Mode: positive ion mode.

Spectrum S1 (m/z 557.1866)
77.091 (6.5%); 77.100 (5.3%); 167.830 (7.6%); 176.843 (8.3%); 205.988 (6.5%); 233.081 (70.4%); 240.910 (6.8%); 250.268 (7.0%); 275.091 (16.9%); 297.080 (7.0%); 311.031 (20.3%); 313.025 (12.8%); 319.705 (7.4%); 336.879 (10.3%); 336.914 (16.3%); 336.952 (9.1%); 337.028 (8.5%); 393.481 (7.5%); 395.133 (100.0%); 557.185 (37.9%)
Tentatively COc1cc(C=CCOC2OC(CO)C(O)C(O)C2O)cc(OC)c1OC1OC(CO)C(O)C(O)C1O or a related isomer (C23H34O14, [M+Na]+). This scan alone may not settle the call. It comes off at 3.0 min.
Candidates for C23H34O14 [M+Na]+, with the chance of each: 0.51 COc1cc(C=CCOC2OC(CO)C(O)C(O)C2O)cc(OC)c1OC1OC(CO)C(O)C(O)C1O; 0.49 other

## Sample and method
Organism or sample type: Aloe camperi
Mass spectrometer: Orbitrap Fusion
Sample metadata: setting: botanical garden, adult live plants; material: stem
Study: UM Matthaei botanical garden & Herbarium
